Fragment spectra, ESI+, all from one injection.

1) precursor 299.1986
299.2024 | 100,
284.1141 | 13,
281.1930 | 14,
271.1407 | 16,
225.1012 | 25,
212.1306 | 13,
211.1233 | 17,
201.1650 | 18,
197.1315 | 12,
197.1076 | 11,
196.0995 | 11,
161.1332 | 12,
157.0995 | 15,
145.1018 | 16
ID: Ion formula probably C20H27O2+. A better scan would help confirm this. RT 1.4 min.

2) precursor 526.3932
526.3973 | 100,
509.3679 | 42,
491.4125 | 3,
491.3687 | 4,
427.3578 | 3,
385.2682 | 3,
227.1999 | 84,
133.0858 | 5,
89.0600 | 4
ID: Mass differences fit NH3 to 509.3679. Likely CCCCCCCCCCCC(=O)OCCOCCOCCOCCOCCOCCOCCO or a close isomer (C26H52O9, [M+NH4]+). Likely class: Fatty Acyls. Estimated probability 0.72. RT 1.4 min.
Possible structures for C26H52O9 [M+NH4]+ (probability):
- 72% CCCCCCCCCCCC(=O)OCCOCCOCCOCCOCCOCCOCCO
- 28% other

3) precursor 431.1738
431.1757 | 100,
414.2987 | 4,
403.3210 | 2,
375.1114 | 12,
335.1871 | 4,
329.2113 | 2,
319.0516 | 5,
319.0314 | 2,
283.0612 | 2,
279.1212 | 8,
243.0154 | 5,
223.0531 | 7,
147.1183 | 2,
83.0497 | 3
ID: Mass differences fit C4H8 to 375.1114. By mass alone: 83.0497 C5H7O+. Tentative formulas, best first: C21H27N4O4S+, score 0.15. RT 1.4 min.

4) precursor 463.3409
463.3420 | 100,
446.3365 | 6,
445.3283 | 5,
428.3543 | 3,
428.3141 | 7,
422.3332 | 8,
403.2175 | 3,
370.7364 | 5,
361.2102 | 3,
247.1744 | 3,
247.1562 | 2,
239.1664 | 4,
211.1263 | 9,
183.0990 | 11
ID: Ion formula probably C28H47O5+. RT 1.4 min.

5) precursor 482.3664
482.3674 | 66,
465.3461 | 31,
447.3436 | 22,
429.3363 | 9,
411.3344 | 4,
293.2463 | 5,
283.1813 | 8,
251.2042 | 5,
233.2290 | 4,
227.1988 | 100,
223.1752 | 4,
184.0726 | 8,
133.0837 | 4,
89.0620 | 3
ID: Ion formula probably C24H52NO8+. This spectrum alone may not be enough to confirm it. RT 1.4 min.

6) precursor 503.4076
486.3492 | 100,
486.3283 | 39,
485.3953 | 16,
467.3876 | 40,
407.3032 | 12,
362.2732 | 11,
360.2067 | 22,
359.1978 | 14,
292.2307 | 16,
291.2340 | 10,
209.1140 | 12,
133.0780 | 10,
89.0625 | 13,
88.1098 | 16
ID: Mass differences fit 2 H2O to 467.3876. Ion formula probably C32H55O4+. RT 1.4 min.

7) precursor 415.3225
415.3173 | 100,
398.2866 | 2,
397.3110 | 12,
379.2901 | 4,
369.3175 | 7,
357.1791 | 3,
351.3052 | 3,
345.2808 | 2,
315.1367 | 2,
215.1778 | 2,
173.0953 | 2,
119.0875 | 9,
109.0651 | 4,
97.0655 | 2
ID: Mass differences fit H2O to 397.3110, CH2O2 to 369.3175, CH2O2 + H2O to 351.3052. By mass alone: 109.0651 C7H9O+, 97.0655 C6H9O+. RT 1.5 min.

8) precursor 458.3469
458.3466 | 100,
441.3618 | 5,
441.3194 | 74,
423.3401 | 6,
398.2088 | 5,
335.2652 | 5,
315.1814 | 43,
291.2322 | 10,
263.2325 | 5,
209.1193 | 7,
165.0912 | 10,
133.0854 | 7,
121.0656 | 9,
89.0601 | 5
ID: Mass differences fit NH3 to 441.3194. Ion formula probably C25H48NO6+. Estimated probability 0.67. RT 1.5 min.
Possible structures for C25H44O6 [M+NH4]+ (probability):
- 21% CCCCCCCCCc1ccc(OCCOCCOCCOCCOCCO)cc1
- 15% CCCCCCC(C)(C)c1ccc(OCCOCCOCCOCCOCCO)cc1
- 64% other

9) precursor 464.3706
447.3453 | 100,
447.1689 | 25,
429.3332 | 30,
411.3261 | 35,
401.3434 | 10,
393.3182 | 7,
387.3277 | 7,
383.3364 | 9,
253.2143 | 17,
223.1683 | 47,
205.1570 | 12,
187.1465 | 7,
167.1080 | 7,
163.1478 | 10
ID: Mass differences fit NH3 to 447.3453, H2O + NH3 to 429.3332. By mass alone: 163.1478 C12H19+. Tentative formulas, best first: C28H50NO4+, score 0.34. RT 1.5 min.

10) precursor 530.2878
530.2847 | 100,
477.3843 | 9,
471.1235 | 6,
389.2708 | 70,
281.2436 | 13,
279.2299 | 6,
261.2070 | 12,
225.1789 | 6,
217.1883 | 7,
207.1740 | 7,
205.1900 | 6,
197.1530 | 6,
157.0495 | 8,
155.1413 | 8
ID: Mass differences fit C2H8NO4P to 389.2708. Ion formula probably C26H45NO8P+. Likely class: Glycerophospholipids. Estimated probability 0.56. RT 1.5 min.

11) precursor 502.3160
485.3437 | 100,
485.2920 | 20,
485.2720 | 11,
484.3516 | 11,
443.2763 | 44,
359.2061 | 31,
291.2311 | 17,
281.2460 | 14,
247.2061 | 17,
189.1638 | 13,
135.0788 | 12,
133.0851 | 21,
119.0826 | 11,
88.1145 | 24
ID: Mass differences fit NH3 to 485.2920. RT 1.6 min.

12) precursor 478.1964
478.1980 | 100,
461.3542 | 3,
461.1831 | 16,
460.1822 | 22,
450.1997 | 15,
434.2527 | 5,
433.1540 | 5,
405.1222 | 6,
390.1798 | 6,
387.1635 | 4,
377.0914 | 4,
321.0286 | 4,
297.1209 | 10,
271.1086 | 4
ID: Ion formula probably C26H28N3O6+. Estimated probability 0.56. RT 1.6 min.

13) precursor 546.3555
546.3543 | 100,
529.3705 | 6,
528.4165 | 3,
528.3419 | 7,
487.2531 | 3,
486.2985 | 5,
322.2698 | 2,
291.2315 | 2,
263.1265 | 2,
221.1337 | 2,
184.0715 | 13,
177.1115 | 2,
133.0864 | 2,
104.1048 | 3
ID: Ion formula C28H53NO7P+; adduct and structure open. RT 1.6 min.

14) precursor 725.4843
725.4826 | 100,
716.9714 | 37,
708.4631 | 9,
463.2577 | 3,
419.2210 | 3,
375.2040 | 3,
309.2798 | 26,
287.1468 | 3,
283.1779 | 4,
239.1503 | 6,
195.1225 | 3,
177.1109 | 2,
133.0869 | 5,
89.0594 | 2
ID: By mass alone: 133.0869 C6H13O3+, 89.0594 C4H9O2+. RT 1.9 min.

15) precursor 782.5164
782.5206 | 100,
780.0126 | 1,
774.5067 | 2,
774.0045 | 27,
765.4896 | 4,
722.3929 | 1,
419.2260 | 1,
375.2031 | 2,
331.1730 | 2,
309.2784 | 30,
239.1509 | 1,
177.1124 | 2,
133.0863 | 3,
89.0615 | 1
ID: Mass differences fit NH3 to 765.4896. By mass alone: 133.0863 C6H13O3+. RT 1.9 min.

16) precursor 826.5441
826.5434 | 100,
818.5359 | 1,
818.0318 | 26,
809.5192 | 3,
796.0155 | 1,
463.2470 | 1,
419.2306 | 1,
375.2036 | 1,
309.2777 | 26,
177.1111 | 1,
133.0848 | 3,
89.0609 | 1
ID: Mass differences fit NH3 to 809.5192. Ion formula probably C41H81NO13P+. This spectrum alone may not be enough to confirm it. Estimated probability 0.54. RT 1.9 min.

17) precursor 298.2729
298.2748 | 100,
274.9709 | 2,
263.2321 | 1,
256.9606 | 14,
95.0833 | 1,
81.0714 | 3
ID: Ion formula C18H36NO2+; adduct and structure open. RT 1.9 min.

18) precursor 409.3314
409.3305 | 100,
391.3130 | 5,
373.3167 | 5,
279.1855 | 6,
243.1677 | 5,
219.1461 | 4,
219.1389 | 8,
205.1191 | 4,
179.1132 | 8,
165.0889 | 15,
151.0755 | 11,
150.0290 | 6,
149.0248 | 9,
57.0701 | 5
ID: By mass alone: 150.0290 C6H4N3O2+, 57.0701 C4H9+. RT 1.9 min.

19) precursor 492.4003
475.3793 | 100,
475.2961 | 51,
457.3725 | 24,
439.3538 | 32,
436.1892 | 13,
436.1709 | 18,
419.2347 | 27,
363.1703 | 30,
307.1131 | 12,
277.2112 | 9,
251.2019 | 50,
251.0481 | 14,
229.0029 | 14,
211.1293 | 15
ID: Unassigned. RT 1.9 min.

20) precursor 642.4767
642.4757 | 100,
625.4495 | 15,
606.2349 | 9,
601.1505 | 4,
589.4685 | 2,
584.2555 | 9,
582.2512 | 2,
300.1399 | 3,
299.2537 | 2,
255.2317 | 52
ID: Mass differences fit NH3 to 625.4495. Ion formula probably C32H68NO11+. This spectrum alone may not be enough to confirm it. Estimated probability 0.66. RT 1.9 min.

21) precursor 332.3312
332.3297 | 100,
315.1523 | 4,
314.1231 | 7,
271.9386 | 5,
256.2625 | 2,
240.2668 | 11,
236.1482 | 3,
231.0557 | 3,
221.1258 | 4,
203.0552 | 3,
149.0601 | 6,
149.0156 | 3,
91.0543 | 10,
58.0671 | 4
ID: Ion formula C23H42N+; adduct and structure open. RT 2.0 min.

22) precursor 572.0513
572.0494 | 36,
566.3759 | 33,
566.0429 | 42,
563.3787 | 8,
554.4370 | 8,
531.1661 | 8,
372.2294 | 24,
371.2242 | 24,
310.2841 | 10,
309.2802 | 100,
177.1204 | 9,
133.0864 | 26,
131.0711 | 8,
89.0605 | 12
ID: By mass alone: 133.0864 C6H13O3+, 131.0711 C6H11O3+, 89.0605 C4H9O2+. Often a marker: 133.0864 (polyethylene glycol unit); isomers are possible. RT 2.0 min.

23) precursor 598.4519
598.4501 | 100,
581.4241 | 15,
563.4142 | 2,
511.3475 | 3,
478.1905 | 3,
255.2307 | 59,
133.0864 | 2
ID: Mass differences fit NH3 to 581.4241. Likely CCCCCCCCCCCCCC(=O)OCCOCCOCCOCCOCCOCCOCCOCCO or a close isomer (C30H60O10, [M+NH4]+). Likely class: Fatty Acyls. Estimated probability 0.70. RT 2.0 min.
Possible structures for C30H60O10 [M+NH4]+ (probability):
- 70% CCCCCCCCCCCCCC(=O)OCCOCCOCCOCCOCCOCCOCCOCCO
- 30% other

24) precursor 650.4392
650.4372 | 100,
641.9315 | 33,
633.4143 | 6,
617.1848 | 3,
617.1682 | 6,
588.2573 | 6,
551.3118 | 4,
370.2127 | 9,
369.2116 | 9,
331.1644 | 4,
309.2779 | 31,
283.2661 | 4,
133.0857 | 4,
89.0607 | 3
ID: Mass differences fit NH3 to 633.4143. By mass alone: 89.0607 C4H9O2+. RT 2.0 min.

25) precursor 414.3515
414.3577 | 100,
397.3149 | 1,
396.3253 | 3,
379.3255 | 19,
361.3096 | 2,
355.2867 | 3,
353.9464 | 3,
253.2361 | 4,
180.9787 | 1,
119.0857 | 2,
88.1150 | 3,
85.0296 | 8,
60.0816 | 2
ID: By mass alone: 119.0857 C9H11+, 60.0816 C3H10N+. RT 2.1 min.

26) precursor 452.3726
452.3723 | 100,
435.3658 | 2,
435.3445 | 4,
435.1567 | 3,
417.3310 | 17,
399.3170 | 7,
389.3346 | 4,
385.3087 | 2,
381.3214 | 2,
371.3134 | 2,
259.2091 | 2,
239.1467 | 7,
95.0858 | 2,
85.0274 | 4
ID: Ion formula probably C27H50NO4+. RT 2.1 min.

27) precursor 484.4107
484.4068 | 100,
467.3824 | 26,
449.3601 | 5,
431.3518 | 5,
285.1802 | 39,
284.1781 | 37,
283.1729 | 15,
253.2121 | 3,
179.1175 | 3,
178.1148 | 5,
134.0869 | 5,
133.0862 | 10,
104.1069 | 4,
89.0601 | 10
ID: Ion formula probably C25H56NO7+. The selected precursor is its M+2 isotope peak. RT 2.1 min.

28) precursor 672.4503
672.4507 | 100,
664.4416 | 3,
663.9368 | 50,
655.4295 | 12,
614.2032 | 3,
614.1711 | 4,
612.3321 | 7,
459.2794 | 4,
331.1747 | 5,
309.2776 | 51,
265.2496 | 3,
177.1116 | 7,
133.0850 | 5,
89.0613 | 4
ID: Ion formula probably C32H66NO13+. This spectrum alone may not be enough to confirm it. Estimated probability 0.54. RT 2.1 min.

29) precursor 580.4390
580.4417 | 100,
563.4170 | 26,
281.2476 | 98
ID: Tentative formulas, best first: C30H62NO9+, score 0.26. RT 2.1 min.

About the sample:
Sample origin: Homo sapiens
Sample: clinical group: Coats disease
Dataset: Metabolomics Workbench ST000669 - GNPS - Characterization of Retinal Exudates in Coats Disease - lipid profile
Keywords: Metabolomics Workbench, ST000669, MS analysis
